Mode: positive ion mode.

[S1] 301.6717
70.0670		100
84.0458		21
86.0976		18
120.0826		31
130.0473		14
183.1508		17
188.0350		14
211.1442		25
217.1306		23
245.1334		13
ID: By mass alone: 86.0976 C5H12N+. Often a marker: 86.0976 (leucine or isoleucine immonium); isomers are possible. No formula scored well. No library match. Observed at 730 s.

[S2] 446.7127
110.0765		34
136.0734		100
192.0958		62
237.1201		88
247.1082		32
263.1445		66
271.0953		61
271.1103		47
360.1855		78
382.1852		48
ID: No formula scored well. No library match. Observed at 722 s.

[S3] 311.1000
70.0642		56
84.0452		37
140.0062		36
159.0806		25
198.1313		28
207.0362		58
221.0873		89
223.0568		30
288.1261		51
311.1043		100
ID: By mass alone: 84.0452 C4H6NO+, 70.0642 C4H8N+. Often a marker: 84.0452 (glutamate or glutamine fragment), 70.0642 (proline immonium); isomers are possible. No formula scored well. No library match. Observed at 727 s.

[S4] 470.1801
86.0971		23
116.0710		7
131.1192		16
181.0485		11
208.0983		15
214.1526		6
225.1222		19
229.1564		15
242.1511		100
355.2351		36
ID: By mass alone: 131.1192 C6H15N2O+, 116.0710 C5H10NO2+, 86.0971 C5H12N+. Often a marker: 86.0971 (leucine or isoleucine immonium); isomers are possible. No formula scored well. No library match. Observed at 727 s.

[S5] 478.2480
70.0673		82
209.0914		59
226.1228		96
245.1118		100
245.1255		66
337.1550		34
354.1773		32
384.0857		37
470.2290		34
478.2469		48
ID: No formula scored well. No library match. Observed at 723 s.

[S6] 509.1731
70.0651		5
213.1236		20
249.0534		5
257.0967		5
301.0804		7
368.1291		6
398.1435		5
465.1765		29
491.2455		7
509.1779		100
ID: By mass alone: 70.0651 C4H8N+. Often a marker: 70.0651 (proline immonium); isomers are possible. Candidate ion formulas, none certain: C27H29N2O6S+ (score 0.20, explains 82%). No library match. Observed at 733 s.

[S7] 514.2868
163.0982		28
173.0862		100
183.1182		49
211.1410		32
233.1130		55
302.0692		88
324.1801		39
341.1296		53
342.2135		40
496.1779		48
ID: No formula scored well. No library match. Observed at 727 s.

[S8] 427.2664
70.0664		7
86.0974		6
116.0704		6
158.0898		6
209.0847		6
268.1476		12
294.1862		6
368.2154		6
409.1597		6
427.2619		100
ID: By mass alone: 116.0704 C5H10NO2+, 86.0974 C5H12N+. Often a marker: 86.0974 (leucine or isoleucine immonium); isomers are possible. No formula scored well. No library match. Observed at 722 s.

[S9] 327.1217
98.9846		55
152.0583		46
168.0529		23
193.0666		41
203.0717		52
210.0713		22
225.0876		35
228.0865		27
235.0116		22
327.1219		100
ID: No formula scored well. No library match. Observed at 725 s.

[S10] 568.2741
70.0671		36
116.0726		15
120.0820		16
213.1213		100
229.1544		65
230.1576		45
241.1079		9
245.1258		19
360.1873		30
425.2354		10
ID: Likely formula C29H37N5O7 ([M+H]+, ion C29H38N5O7+). This scan alone may not settle the call. Confidence 0.88. Observed at 725 s.
Peak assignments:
- 120.0820 = C8H10N+
- 213.1213 = C8H15N5O2+•
- 229.1544 = C11H21N2O3+
- 245.1258 = C9H17N4O4+
- 360.1873 = C14H26N5O6+
Ranked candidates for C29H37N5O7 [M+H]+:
- O=C1CCC(C(=O)N2CCCC2C(=O)NC(Cc2ccccc2)C(=O)N2CCCC2C(=O)N2CCCC2C(=O)O)N1 (in silico) (14%)
- something else (86%)

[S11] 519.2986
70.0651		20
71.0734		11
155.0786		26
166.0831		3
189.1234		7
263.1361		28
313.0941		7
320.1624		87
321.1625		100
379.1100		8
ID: Likely formula C26H39N5O6 ([M+H]+, ion C26H40N5O6+). Class: Polypeptides. What was isolated is the M+1 isotope of that ion. Confidence 0.88. Observed at 721 s.

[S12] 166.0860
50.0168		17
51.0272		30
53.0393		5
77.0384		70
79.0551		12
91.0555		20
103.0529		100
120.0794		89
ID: Best ion formula, uncertain: C9H12NO2+. This scan alone may not settle the call. Observed at 731 s.

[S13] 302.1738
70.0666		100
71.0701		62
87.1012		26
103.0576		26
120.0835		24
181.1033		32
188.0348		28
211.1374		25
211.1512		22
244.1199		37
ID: No formula scored well. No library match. Observed at 727 s.

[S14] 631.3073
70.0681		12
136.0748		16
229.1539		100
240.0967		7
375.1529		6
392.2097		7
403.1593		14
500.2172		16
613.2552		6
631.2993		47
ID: Best ion formula, uncertain: C30H43N6O9+. Confidence 0.53. Observed at 724 s.
Peak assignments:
- 136.0748 = C6H8N4+•
- 375.1529 = C14H23N4O8+

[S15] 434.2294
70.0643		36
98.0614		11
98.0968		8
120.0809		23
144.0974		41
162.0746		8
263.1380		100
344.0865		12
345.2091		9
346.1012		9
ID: By mass alone: 120.0809 C8H10N+, 98.0968 C6H12N+, 70.0643 C4H8N+. Often a marker: 120.0809 (phenylalanine immonium), 70.0643 (proline immonium); isomers are possible. No formula scored well. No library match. Observed at 722 s.

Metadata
Source given for the study: vinegar
Mass spectrometer: Agilent 5977B,  TripleTOF5600
Sample: material: commercial vinegar
Title: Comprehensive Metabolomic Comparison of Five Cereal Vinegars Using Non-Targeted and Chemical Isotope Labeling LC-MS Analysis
Keywords: GC-MS, LC-MS
MassIVE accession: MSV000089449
